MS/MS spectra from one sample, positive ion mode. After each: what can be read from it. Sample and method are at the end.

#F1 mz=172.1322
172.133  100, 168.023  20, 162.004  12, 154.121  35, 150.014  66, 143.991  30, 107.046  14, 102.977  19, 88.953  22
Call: Best ion formula, uncertain: C9H18NO2+. It comes off at 2.0 min.

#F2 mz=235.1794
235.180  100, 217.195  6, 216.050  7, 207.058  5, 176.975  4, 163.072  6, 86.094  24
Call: Best ion formula, uncertain: C14H23N2O+. It comes off at 2.0 min.

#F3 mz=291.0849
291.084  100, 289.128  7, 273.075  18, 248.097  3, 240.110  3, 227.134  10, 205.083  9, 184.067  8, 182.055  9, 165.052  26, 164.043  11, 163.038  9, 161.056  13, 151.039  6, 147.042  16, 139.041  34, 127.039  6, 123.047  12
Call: Ion formula C15H15O6+; adduct and structure open. It comes off at 2.3 min.

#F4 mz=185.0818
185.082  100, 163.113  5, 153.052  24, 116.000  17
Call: Ion formula C9H13O4+; adduct and structure open. A better scan would help confirm this. It comes off at 2.4 min.

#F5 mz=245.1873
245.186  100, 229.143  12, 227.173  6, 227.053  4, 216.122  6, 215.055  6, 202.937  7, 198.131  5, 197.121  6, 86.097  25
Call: Best ion formula, uncertain: C12H25N2O3+. A better scan would help confirm this. It comes off at 2.5 min.

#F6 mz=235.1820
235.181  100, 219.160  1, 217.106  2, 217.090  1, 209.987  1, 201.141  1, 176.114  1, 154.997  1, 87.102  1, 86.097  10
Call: Ion C14H23N2O+, likely [M+H]+ of C14H22N2O; structure open. A better scan would help confirm this. Confidence 0.91. It comes off at 2.5 min.
Assigned peaks: 86.097 C5H12N+; 219.160 C14H21NO+•; 235.181 C14H23N2O+ (precursor)

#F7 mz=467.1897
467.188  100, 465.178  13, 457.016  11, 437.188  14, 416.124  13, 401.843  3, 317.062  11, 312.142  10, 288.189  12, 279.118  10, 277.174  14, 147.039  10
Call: Best ion formula, uncertain: C21H32NaO10+. This ion alone may not settle the call. It comes off at 2.7 min.

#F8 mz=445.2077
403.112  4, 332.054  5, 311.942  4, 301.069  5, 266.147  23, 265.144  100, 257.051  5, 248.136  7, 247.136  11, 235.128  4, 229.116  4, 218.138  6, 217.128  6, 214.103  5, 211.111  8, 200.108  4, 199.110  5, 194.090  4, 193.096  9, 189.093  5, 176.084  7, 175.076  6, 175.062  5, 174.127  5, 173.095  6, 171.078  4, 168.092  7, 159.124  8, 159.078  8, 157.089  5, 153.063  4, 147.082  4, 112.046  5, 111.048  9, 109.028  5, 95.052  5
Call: Tentatively dihydrophaseic acid 4-O-glucoside, CC(C=CC1(O)C2(C)COC1(C)CC(OC1OC(CO)C(O)C(O)C1O)C2)=CC(=O)O or a related isomer (C21H32O10, [M+H]+). Class: Prenol lipids. Confidence 0.58. It comes off at 2.7 min.
Ranked candidates for C21H32O10 [M+H]+: dihydrophaseic acid 4-O-glucoside, CC(C=CC1(O)C2(C)COC1(C)CC(OC1OC(CO)C(O)C(O)C1O)C2)=CC(=O)O (0.43); not listed (0.57)
Assigned peaks: 109.028 C6H5O2+; 173.095 C12H13O+; 175.076 C11H11O2+; 211.111 C15H15O+; 257.051 C7H13O10+; 265.144 C15H21O4+

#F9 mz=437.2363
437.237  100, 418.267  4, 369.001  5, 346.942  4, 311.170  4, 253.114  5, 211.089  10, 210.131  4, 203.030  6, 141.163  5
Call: Ion formula C18H38NaO10+; adduct and structure open. This ion alone may not settle the call. It comes off at 2.7 min.

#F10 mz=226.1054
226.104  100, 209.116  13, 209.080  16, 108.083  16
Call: Best ion formula, uncertain: C9H17NNaO4+. This ion alone may not settle the call. It comes off at 2.8 min.

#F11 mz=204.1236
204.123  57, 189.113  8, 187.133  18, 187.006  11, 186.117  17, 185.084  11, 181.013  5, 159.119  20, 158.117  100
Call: Ion formula C9H18NO4+; adduct and structure open. Class: Carboxylic acids and derivatives. A better scan would help confirm this. Confidence 0.91. It comes off at 2.8 min.
Assigned peaks: 158.117 C8H16NO2+ loss of CH2O2; 204.123 C9H18NO4+ (precursor)

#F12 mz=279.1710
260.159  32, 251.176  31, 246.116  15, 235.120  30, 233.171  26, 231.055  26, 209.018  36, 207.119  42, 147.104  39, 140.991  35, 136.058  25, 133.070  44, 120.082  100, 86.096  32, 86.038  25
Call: Precursor loses CO to 251.176. Low-mass fragments fit 86.096 C5H12N+. It comes off at 2.8 min.

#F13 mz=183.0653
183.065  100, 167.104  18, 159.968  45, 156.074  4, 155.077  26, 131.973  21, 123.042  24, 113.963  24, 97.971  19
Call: Ion C9H11O4+, likely [M+H]+ of C9H10O4; structure open. Some main peaks are unassigned, so the spectrum may be mixed. It comes off at 2.8 min.

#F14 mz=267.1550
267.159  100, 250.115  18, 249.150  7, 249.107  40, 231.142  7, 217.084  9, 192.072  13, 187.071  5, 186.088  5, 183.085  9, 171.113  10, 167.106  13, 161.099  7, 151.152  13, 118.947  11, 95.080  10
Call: Best ion formula, uncertain: C13H24NaO4+. A better scan would help confirm this. It comes off at 2.9 min.

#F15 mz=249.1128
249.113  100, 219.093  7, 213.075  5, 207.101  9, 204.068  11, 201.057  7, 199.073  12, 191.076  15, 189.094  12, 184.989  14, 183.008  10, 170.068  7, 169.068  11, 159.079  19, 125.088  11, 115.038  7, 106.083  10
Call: Best ion formula, uncertain: C14H17O4+. A better scan would help confirm this. It comes off at 2.9 min.

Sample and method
Sample origin: Homo sapiens
Acquired on: maXis
Preparation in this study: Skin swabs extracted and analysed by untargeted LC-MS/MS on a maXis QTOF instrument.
Clinical group: psoriasis
Material: skin swab
Data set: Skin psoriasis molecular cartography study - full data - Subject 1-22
Tags: Skin, Psoriasis
